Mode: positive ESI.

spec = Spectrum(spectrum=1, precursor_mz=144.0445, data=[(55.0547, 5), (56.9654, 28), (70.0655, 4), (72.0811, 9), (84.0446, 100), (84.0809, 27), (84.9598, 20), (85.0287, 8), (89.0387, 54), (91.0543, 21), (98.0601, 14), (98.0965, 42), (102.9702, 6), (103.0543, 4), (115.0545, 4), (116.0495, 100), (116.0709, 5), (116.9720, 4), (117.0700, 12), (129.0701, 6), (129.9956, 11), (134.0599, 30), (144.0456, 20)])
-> The ion is C9H6NO+. Retention 1.6 min.

spec = Spectrum(spectrum=2, precursor_mz=211.1443, data=[(79.0545, 10, "C6H7+"), (81.0701, 4, "C6H9+"), (91.0543, 12, "C7H7+"), (93.0700, 7, "C7H9+"), (95.0494, 5, "C6H7O+"), (95.0856, 8, "C7H11+"), (97.0649, 5, "C6H9O+"), (105.0700, 40, "C8H9+"), (107.0492, 4, "C7H7O+"), (107.0856, 20, "C8H11+"), (108.0444, 12, "C6H6NO+"), (109.0649, 14, "C7H9O+"), (109.1010, 5, "C8H13+"), (117.0699, 6, "C9H9+ (C2H10N2O2 lost)"), (119.0857, 57, "C9H11+ (C2H8N2O2 lost)"), (121.0648, 8, "C8H9O+ (C3H10N2O lost)"), (121.1012, 5), (123.0805, 35, "C8H11O+ (C3H8N2O lost)"), (133.0649, 19, "C9H9O+ (C2H10N2O lost)"), (135.0805, 53, "C9H11O+ (C2H8N2O lost)"), (136.0394, 12), (137.0712, 4, "C7H9N2O+ (C4H10O lost)"), (137.0963, 10, "C9H13O+ (C2H6N2O lost)"), (145.0648, 4), (147.0805, 43, "C10H11O+ (CH8N2O lost)"), (149.0963, 9, "C10H13O+ (CH6N2O lost)"), (151.0756, 17, "C9H11O2+ (C2H8N2 lost)"), (151.1229, 7, "C9H15N2+ (C2H4O2 lost)"), (153.0911, 4, "C9H13O2+ (C2H6N2 lost)"), (163.0755, 41), (165.0912, 76, "C10H13O2+ (CH6N2 lost)"), (175.0754, 21), (179.1179, 13, "C10H15N2O+ (CH4O lost)"), (181.0859, 11), (193.0860, 29), (211.1448, 100, "C11H19N2O2+ (precursor)")])
-> Ion formula probably C11H19N2O2+. Retention 1.7 min.

spec = Spectrum(spectrum=3, precursor_mz=345.2139, charge_state="1+", data=[(72.0812, 4, "C4H10N+"), (83.0608, 4), (84.0447, 7, "C4H6NO+"), (86.0966, 100, "C5H12N+"), (104.0708, 22, "C4H10NO2+"), (111.1043, 4), (129.0660, 6, "C5H9N2O2+"), (129.1026, 5, "C6H13N2O+"), (131.1179, 27, "C6H15N2O+"), (136.0758, 4, "C8H10NO+"), (175.1081, 3), (193.1057, 5), (196.1448, 11, "C10H18N3O+"), (197.1298, 9), (200.1399, 4, "C9H18N3O2+"), (208.0966, 4), (214.1182, 11, "C9H16N3O3+"), (214.1554, 7, "C10H20N3O2+"), (215.1029, 9, "C9H15N2O4+"), (225.1238, 9, "C11H17N2O3+"), (242.1498, 19, "C11H20N3O3+"), (327.1724, 14)])
-> C15H29N4O5+; most likely C15H28N4O5 as [M+H]+. No structure assigned. Retention 1.7 min.
Ranked candidates for C15H28N4O5 [M+H]+: CC(C)CC(N)C(=O)NC(C)C(=O)NC(C)C(=O)NC(C)C(=O)O, p=10%; something else, p=90%

spec = Spectrum(spectrum=4, precursor_mz=256.1547, charge_state="1+", data=[(70.0656, 8, "C4H8N+"), (110.0966, 3), (112.0869, 4), (157.1086, 7), (164.1074, 5, "C10H14NO+ (C3H8O3 lost)"), (169.1340, 5), (196.0960, 3), (196.1333, 100, "C11H18NO2+ (C2H4O2 lost)"), (211.1552, 4), (224.1289, 4, "C12H18NO3+ (CH4O lost)"), (228.1823, 13), (256.1544, 85, "C13H22NO4+ (precursor)")])
-> Ion formula probably C13H22NO4+. Retention 1.6 min.

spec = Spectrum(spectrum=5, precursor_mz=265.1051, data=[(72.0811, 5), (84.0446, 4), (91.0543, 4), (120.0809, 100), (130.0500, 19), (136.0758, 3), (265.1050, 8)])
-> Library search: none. No confident formula. Small ions: 130.0500 C5H8NO3+, 120.0809 C8H10N+. Retention 1.7 min.

spec = Spectrum(spectrum=6, precursor_mz=287.1005, data=[(56.9535, 2), (70.0656, 7, "C4H8N+"), (86.0964, 3, "C5H12N+"), (95.0496, 2, "C6H7O+"), (111.0553, 2, "C5H7N2O+"), (116.0706, 6, "C5H10NO2+"), (123.0452, 3), (123.0529, 14, "C4H8N2NaO+"), (128.1069, 4, "C7H14NO+"), (142.0498, 3, "C6H8NO3+"), (142.1229, 6), (144.1021, 4, "C7H14NO2+"), (151.0484, 9, "C5H8N2NaO2+"), (152.0320, 8, "C5H7NNaO3+"), (160.0758, 5, "C10H10NO+"), (169.0580, 7, "C5H10N2NaO3+"), (228.1228, 3), (241.0959, 3, "C12H14N2NaO2+ (CH2O2 lost)"), (242.0806, 2), (246.0739, 4, "C11H13NNaO4+ (C2H3N lost)"), (269.0952, 2), (269.1602, 2), (270.0741, 24, "C13H13NNaO4+ (NH3 lost)"), (272.0528, 3), (287.1010, 100, "C13H16N2NaO4+ (precursor)")])
-> [M+Na]+ of C13H16N2O4, probably Phenylacetylglutamine, NC(=O)CCC(NC(=O)Cc1ccccc1)C(=O)O. Likely class: Carboxylic acids and derivatives. Retention 1.7 min.
Ranked candidates for C13H16N2O4 [M+Na]+: Phenylacetylglutamine, NC(=O)CCC(NC(=O)Cc1ccccc1)C(=O)O, p=86%; something else, p=14%

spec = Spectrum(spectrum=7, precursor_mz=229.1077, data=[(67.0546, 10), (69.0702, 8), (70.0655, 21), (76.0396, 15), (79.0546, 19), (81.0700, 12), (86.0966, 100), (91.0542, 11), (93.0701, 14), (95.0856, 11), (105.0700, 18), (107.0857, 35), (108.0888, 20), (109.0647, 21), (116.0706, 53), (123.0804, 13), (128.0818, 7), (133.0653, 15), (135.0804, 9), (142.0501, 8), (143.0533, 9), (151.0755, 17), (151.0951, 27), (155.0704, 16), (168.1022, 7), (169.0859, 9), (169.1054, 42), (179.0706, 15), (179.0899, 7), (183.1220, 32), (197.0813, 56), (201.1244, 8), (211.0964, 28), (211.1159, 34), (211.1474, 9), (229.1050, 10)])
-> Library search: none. No confident formula. Losses from the precursor: H2O to 211.0964, CH4O to 197.0813, C6H10O5 to 67.0546. Small ions: 168.1022 C9H14NO2+, 155.0704 C8H11O3+, 151.0755 C9H11O2+, 135.0804 C9H11O+, 128.0818 C5H10N3O+, 123.0804 C8H11O+, 109.0647 C7H9O+, 107.0857 C8H11+, 105.0700 C8H9+, 95.0856 C7H11+, 93.0701 C7H9+, 91.0542 C7H7+, 86.0966 C5H12N+, 81.0700 C6H9+, 79.0546 C6H7+, 76.0396 C2H6NO2+, 70.0655 C4H8N+, 69.0702 C5H9+, 67.0546 C5H7+. Retention 1.6 min.

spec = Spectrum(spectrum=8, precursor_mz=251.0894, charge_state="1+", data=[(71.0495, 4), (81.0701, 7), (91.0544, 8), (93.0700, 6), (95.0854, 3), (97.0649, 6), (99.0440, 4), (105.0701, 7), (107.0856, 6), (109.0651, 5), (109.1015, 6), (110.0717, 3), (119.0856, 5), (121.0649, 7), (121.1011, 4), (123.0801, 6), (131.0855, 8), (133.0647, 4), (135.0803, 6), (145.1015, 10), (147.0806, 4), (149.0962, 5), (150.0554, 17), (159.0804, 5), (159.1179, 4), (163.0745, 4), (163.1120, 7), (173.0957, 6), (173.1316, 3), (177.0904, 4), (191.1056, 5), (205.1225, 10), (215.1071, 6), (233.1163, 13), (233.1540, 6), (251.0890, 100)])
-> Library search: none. No confident formula. Small ions: 173.0957 C12H13O+, 149.0962 C10H13O+, 135.0803 C9H11O+, 131.0855 C10H11+, 123.0801 C8H11O+, 121.0649 C8H9O+, 119.0856 C9H11+, 110.0717 C5H8N3+, 109.1015 C8H13+, 109.0651 C7H9O+, 107.0856 C8H11+, 105.0701 C8H9+, 99.0440 C5H7O2+, 97.0649 C6H9O+, 95.0854 C7H11+, 93.0700 C7H9+, 91.0544 C7H7+, 81.0701 C6H9+, 71.0495 C4H7O+. Retention 1.7 min.

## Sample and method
Source given for the study: environmental samples
Mass spectrometer: Q Exactive
Study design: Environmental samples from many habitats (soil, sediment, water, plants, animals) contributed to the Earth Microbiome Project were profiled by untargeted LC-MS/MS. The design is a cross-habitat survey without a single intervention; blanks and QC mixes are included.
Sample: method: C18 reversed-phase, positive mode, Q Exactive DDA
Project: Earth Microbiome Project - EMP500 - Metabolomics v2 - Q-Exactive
